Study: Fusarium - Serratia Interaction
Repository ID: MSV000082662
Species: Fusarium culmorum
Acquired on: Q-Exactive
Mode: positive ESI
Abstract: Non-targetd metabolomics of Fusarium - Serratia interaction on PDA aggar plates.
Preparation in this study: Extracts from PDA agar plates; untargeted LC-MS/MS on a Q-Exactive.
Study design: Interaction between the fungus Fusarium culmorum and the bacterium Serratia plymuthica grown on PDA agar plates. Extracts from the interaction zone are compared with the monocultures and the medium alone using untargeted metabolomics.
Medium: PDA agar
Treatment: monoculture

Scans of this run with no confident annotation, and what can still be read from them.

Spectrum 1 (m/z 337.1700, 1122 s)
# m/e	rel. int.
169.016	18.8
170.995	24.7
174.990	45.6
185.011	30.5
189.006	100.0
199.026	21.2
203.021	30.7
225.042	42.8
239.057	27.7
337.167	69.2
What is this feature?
Likely nickel adduct ion: NiC15H35O2S+. (p = 0.66)

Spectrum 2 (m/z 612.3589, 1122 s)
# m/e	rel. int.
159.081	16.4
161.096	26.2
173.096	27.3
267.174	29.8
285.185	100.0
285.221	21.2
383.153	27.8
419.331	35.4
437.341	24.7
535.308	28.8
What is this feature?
No confident match or formula.

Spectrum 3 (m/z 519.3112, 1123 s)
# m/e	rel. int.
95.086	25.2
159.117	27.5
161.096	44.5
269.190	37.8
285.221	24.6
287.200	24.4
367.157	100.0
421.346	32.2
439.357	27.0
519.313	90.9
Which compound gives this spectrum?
Fragments with one fitting formula: 159.117 C12H15+, 95.086 C7H11+. Tentative formulas, best first: C30H47O5S+ (score 0.17, explains 100%).

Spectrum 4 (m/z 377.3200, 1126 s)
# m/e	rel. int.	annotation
83.086	14.3	C6H11+
95.086	11.6	C7H11+
109.101	14.6	C8H13+
157.101	14.8	C12H13+
223.149	10.6	C17H19+ (C11H22 lost)
225.164	100.0	C17H21+ (C11H20 lost)
251.179	14.6	C19H23+ (C9H18 lost)
279.210	13.6	C21H27+ (C7H14 lost)
297.221	11.2
377.320	49.9	precursor
Annotation?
Ion C28H41+, likely [M+H-2H2O]+ of C28H44O2; structure open. (p = 0.72)

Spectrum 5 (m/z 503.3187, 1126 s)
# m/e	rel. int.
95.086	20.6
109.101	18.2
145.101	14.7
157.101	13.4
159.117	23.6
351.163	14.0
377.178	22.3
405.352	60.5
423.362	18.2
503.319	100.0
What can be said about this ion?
Neutral losses: SO3 to 423.362. Fragments with one fitting formula: 159.117 C12H15+, 157.101 C12H13+, 145.101 C11H13+, 109.101 C8H13+, 95.086 C7H11+. Tentative formulas, best first: C30H47O4S+ (score 0.30, explains 100%).

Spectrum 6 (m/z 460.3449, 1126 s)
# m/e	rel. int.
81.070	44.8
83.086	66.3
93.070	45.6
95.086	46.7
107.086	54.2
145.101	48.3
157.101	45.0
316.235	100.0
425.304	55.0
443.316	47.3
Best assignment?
Fragments with one fitting formula: 157.101 C12H13+, 145.101 C11H13+, 107.086 C8H11+, 95.086 C7H11+, 93.070 C7H9+, 83.086 C6H11+, 81.070 C6H9+.

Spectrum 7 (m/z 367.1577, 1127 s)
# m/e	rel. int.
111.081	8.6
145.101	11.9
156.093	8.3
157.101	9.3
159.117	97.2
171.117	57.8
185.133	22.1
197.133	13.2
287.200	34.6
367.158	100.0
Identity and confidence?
Neutral losses: SO3 to 287.200. Tentative formulas, best first: C19H27O5S+ (score 0.64, explains 97%). If C19H27O5S+: fragments: 287.200 C19H27O2+, 197.133 C15H17+, 185.133 C14H17+, 171.117 C13H15+, 159.117 C12H15+, 157.101 C12H13+, 145.101 C11H13+, 111.081 C7H11O+.

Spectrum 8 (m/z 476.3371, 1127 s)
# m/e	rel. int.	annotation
83.086	10.8	C6H11+
93.070	8.1	C7H9+
95.086	7.0	C7H11+
107.086	8.1	C8H11+
149.133	28.4	C11H17+
191.107	12.9	C12H15O2+
219.211	6.8	C16H27+
245.154	5.9	C16H21O2+
315.232	100.0	C21H31O2+ (C7H15NO3 lost)
332.258	5.7	C21H34NO2+ (C7H12O3 lost)
Which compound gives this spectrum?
[M+NH4]+ of C28H42O5; a weak lead is Chaxine B, CC(C)C(C)C=CC(C)C1CCC2C(=CC(=O)OC3(C)CCC(O)CC3=O)C(=O)CCC21C or something close to it. Likely class: Prenol lipids. (p = 0.51).
Structure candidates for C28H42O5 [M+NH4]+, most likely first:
  Chaxine B, CC(C)C(C)C=CC(C)C1CCC2C(=CC(=O)OC3(C)CCC(O)CC3=O)C(=O)CCC21C 41%
  CC(C)C(C)C=CC(C)C1CCC2C(=CC(=O)OC3CCC(C)(O)C(=O)C3)C(=O)CCC21C 6%
  none of these 53%

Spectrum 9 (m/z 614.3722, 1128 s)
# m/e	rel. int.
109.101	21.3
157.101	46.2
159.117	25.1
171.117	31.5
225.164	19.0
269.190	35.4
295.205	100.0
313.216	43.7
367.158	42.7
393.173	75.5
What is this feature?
Fragments with one fitting formula: 171.117 C13H15+, 159.117 C12H15+, 157.101 C12H13+, 109.101 C8H13+.

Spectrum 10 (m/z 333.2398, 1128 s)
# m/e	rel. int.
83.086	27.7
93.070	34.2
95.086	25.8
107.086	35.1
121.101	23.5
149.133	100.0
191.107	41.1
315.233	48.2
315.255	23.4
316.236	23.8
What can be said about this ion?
Fragments with one fitting formula: 149.133 C11H17+, 121.101 C9H13+, 107.086 C8H11+, 95.086 C7H11+, 93.070 C7H9+, 83.086 C6H11+.

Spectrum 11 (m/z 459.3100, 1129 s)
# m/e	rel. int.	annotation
83.086	10.4	C6H11+
93.070	8.7	C7H9+
95.086	7.9	C7H11+
107.086	10.3	C8H11+
149.133	32.6	C11H17+
191.107	17.0	C12H15O2+
219.211	9.9	C16H27+
245.154	8.2	C16H21O2+
315.232	100.0	C21H31O2+ (C7H12O3 lost)
333.242	9.8	C21H33O3+ (C7H10O2 lost)
Best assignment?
[M+H]+ of C28H42O5; a weak lead is Chaxine B, CC(C)C(C)C=CC(C)C1CCC2C(=CC(=O)OC3(C)CCC(O)CC3=O)C(=O)CCC21C or something close to it. (p = 0.50).
Structure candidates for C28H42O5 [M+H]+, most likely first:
  Chaxine B, CC(C)C(C)C=CC(C)C1CCC2C(=CC(=O)OC3(C)CCC(O)CC3=O)C(=O)CCC21C 41%
  CC(C)C(C)C=CC(C)C1CCC2C(=CC(=O)OC3CCC(C)(O)C(=O)C3)C(=O)CCC21C 16%
  none of these 43%

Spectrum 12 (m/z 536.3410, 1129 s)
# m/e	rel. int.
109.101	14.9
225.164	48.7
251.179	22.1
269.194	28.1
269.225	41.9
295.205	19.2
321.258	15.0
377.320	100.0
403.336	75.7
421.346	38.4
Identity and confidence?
Fragments with one fitting formula: 109.101 C8H13+.

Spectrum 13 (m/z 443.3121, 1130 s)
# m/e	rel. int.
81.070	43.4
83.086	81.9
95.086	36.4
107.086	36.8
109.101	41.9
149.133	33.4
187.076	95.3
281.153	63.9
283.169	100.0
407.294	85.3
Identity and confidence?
Fragments with one fitting formula: 149.133 C11H17+, 109.101 C8H13+, 107.086 C8H11+, 95.086 C7H11+, 83.086 C6H11+, 81.070 C6H9+. Tentative formulas, best first: C26H44NaO4+ (score 0.26, explains 86%).

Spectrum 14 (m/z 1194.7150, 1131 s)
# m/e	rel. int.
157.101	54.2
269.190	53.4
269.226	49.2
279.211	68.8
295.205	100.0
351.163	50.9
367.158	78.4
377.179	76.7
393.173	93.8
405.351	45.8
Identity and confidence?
Fragments with one fitting formula: 157.101 C12H13+.

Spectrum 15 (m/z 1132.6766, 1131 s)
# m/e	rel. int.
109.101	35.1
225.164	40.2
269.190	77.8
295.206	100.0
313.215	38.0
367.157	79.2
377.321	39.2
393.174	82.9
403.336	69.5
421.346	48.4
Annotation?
Fragments with one fitting formula: 109.101 C8H13+.

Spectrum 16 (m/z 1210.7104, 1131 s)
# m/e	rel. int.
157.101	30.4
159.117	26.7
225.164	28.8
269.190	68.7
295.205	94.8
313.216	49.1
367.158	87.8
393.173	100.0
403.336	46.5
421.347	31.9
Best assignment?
Fragments with one fitting formula: 159.117 C12H15+, 157.101 C12H13+.

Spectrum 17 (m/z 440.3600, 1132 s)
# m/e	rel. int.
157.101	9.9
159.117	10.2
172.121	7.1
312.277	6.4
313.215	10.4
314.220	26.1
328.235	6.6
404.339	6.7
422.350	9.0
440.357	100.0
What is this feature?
Neutral losses: H2O to 422.350, 2 H2O to 404.339. Fragments with one fitting formula: 159.117 C12H15+, 157.101 C12H13+.

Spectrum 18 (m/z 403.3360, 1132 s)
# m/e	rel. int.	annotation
95.086	12.7	C7H11+
109.101	15.7	C8H13+
195.117	52.7	C15H15+
197.133	10.4	C15H17+
209.133	17.3	C16H17+ (C14H26 lost)
251.179	39.6	C19H23+ (C11H20 lost)
253.195	17.1	C19H25+ (C11H18 lost)
277.195	14.0	C21H25+ (C9H18 lost)
361.289	9.8	C27H37+ (C3H6 lost)
403.336	100.0	precursor
Annotation?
Best ion formula, uncertain: C30H43+. (p = 0.54)

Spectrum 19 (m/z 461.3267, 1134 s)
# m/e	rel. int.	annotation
81.070	10.1	C6H9+
95.086	59.4	C7H11+
97.101	11.1	C7H13+
109.101	13.3	C8H13+
123.117	10.2	C9H15+
137.133	9.0	C10H17+
191.107	11.4	C12H15O2+
221.227	10.1	C16H29+
317.248	100.0	C21H33O2+ (C7H12O3 lost)
335.258	10.7	C21H35O3+ (C7H10O2 lost)
Annotation?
Ion C28H45O5+, likely [M+H]+ of C28H44O5; structure open. (p = 0.81).
Structure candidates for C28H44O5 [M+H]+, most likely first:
  Chaxine D, CC(C)C(C)CCC(C)C1CCC2C(=CC(=O)OC3(C)CCC(O)CC3=O)C(=O)CCC21C 37%
  none of these 63%

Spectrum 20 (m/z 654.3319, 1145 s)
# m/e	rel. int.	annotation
83.049	7.3	C5H7O+
147.117	11.2	C11H15+
239.047	5.6	C11H12O4P+
337.023	37.2	C11H15O8P2+
393.086	18.6	C15H23O8P2+
469.117	13.0	C21H27O8P2+ (C12H27N lost)
525.180	43.4	C25H35O8P2+ (C8H19N lost)
581.243	100.0	C29H43O8P2+ (C4H11N lost)
637.305	75.7	C33H51O8P2+ (NH3 lost)
What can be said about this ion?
[M+NH4]+ of C33H50O8P2; best candidate, uncertain: CC(C)(C)c1ccc(OP2(=O)OCC3(CO2)COP(=O)(Oc2ccc(C(C)(C)C)cc2C(C)(C)C)OC3)c(C(C)(C)C)c1. Likely class: Organic phosphoric acids and derivatives. (p = 0.66).
Structure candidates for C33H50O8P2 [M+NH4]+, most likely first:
  CC(C)(C)c1ccc(OP2(=O)OCC3(CO2)COP(=O)(Oc2ccc(C(C)(C)C)cc2C(C)(C)C)OC3)c(C(C)(C)C)c1 66%
  none of these 34%

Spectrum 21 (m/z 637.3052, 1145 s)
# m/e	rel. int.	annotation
83.049	12.5	C5H7O+
147.117	17.5	C11H15+
239.047	8.0	C11H12O4P+
337.023	47.9	C11H15O8P2+
393.086	22.1	C15H23O8P2+
413.055	3.3
469.117	15.6	C21H27O8P2+ (C12H24 lost)
525.180	50.1	C25H35O8P2+ (C8H16 lost)
581.243	100.0	C29H43O8P2+ (C4H8 lost)
637.305	28.0	precursor
Identity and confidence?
Best ion formula, uncertain: C33H51O8P2+. Likely class: Organic phosphoric acids and derivatives. (p = 0.77)

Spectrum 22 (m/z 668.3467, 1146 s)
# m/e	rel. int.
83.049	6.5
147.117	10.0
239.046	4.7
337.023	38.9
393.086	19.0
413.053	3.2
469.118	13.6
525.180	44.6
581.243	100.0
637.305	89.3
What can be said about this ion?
Neutral losses: CH5N to 637.305. Fragments with one fitting formula: 147.117 C11H15+.

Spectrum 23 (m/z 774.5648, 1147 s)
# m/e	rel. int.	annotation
81.070	15.1	C6H9+
83.086	11.3	C6H11+
85.101	6.5	C6H13+
95.086	21.5	C7H11+
97.101	7.0	C7H13+
109.101	10.6	C8H13+
114.091	31.8	C6H12NO+
121.101	7.8	C9H13+
135.117	5.7	C10H15+
563.504	100.0	C36H67O4+
Identity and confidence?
[M+H]+ of C42H80NO9P; a weak lead is CCCCCCCCC=CCCCCCCCC(=O)OC(COC(=O)CCCCCCCCCCCC)COP(=O)(O)OCCNC(=O)CCCCC or something close to it. (p = 0.53)

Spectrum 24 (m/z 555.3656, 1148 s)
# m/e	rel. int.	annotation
371.220	3.4
495.343	11.7	C30H48NaO4+ (C2H4O2 lost)
537.355	100.0	C32H50NaO5+ (H2O lost)
555.368	42.3	precursor
Which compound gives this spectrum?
Best ion formula, uncertain: C32H52NaO6+. (p = 0.67)

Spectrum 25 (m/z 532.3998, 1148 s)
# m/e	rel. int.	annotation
159.081	31.4	C11H11O+
161.096	45.0	C11H13O+
173.096	38.1	C12H13O+
267.174	41.6	C19H23O+
285.185	76.2	C19H25O2+
285.221	34.9	C20H29O+
303.195	81.9	C19H27O3+
419.331	24.8	C30H43O+ (C2H11NO4 lost)
437.341	18.2	C30H45O2+ (C2H9NO3 lost)
455.352	100.0	C30H47O3+ (C2H7NO2 lost)
Which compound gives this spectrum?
Best ion formula, uncertain: C32H54NO5+. (p = 0.78)

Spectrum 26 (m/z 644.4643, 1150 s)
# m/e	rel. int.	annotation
86.097	66.4	C5H12N+
95.086	27.2	C7H11+
132.102	49.4	C6H14NO2+
155.082	67.7	C7H11N2O2+
164.070	28.3	C9H10NO2+
171.149	27.8	C9H19N2O+
217.155	91.3	C10H21N2O3+
303.268	100.0	C21H35O+
359.294	33.3	C24H39O2+
377.305	35.2	C24H41O3+
Identity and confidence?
Ion C37H62N3O6+, likely [M+H]+ of C37H61N3O6; structure open. (p = 0.83)

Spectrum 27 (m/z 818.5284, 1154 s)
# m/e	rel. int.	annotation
86.097	10.6	C5H12N+
124.937	12.8
184.073	74.5
185.077	10.3
238.021	10.8
415.223	12.3
427.221	14.4
449.202	6.1
563.500	19.9
818.529	100.0	precursor
What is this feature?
Best ion formula, uncertain: C44H78NNaO9P+. This ion alone may not settle the call. (p = 0.52)

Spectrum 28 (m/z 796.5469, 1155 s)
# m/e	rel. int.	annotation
95.085	4.1	C7H11+
120.966	20.0
136.073	37.2	C6H11NNaO+
184.073	17.4
216.040	4.6	C6H12NNaO4P+
234.050	100.0	C6H14NNaO5P+
563.503	8.5
585.486	9.3
683.461	5.7	C36H69NaO8P+ (C6H11NO lost)
796.546	5.4	precursor
What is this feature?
Best ion formula, uncertain: C42H80NNaO9P+. (p = 0.66)

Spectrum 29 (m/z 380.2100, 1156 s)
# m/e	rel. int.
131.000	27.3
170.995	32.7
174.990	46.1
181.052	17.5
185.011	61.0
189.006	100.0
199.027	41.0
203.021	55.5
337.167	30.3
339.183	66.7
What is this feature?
Reads as metal adduct ion. (p = 0.87)

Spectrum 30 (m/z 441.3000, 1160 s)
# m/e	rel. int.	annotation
83.086	13.0	C6H11+
93.070	11.7	C7H9+
95.086	11.0	C7H11+
107.086	12.7	C8H11+
109.065	20.5	C7H9O+
121.101	9.3	C9H13+
149.133	41.7	C11H17+
191.107	17.9	C12H15O2+
219.211	8.7	C16H27+
315.232	100.0	C21H31O2+ (C7H10O2 lost)
Best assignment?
Ion C28H41O4+, likely [M+H]+ of C28H40O4; structure open. (p = 0.83).
Structure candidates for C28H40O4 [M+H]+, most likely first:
  Jiangxienone, CC(C)C(C)C=CC(C)C1CCC2C(=CC(=O)OC3(C)CCC=CC3=O)C(=O)CCC21C 16%
  none of these 84%

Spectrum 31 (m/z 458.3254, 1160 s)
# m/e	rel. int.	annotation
83.086	7.9	C6H11+
93.070	6.0	C7H9+
107.086	7.1	C8H11+
109.065	12.8	C7H9O+
125.132	6.1	C9H17+
149.133	24.8	C11H17+
191.107	13.2	C12H15O2+
219.211	7.1	C16H27+
245.153	6.7	C16H21O2+
315.232	100.0	C21H31O2+ (C7H13NO2 lost)
Which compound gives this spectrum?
[M+NH4]+ of C28H40O4; best candidate, uncertain: Jiangxienone, CC(C)C(C)C=CC(C)C1CCC2C(=CC(=O)OC3(C)CCC=CC3=O)C(=O)CCC21C. Likely class: Prenol lipids. (p = 0.57).
Structure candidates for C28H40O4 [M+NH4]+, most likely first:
  Jiangxienone, CC(C)C(C)C=CC(C)C1CCC2C(=CC(=O)OC3(C)CCC=CC3=O)C(=O)CCC21C 57%
  none of these 43%

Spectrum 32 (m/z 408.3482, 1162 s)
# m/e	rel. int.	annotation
81.019	4.6
86.097	17.0	C5H12N+
104.107	6.5	C5H14NO+
128.107	45.6	C7H14NO+
146.118	100.0	C7H16NO2+
250.178	6.0
Annotation?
Ion C25H46NO3+, likely [M+H]+ of C25H45NO3; structure open. Likely class: Fatty Acyls. (p = 0.89).
Structure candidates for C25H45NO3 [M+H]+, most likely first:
  CCCCCC=CCC=CCCCCCCCC(=O)OCCCCCNC(C)=O (in silico) 11%
  none of these 89%

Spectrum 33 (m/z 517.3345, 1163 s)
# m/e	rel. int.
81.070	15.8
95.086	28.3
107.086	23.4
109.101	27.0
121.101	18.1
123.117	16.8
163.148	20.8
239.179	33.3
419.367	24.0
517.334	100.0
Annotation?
Fragments with one fitting formula: 163.148 C12H19+, 123.117 C9H15+, 121.101 C9H13+, 109.101 C8H13+, 107.086 C8H11+, 95.086 C7H11+, 81.070 C6H9+. Tentative formulas, best first: C31H49O4S+ (score 0.34, explains 100%).

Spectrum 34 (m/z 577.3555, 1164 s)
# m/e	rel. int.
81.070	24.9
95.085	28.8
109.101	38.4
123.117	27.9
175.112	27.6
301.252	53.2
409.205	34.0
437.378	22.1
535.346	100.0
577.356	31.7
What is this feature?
Neutral losses: C2H2O to 535.346. Tentative formulas, best first: C33H53O6S+ (score 0.52, explains 100%); C29H53O11+ (score 0.09, explains 95%). If C33H53O6S+: fragments: 535.346 C31H51O5S+, 437.378 C31H49O+, 409.205 C22H33O5S+, 301.252 C21H33O+, 175.112 C12H15O+, 123.117 C9H15+, 109.101 C8H13+, 95.085 C7H11+, 81.070 C6H9+.
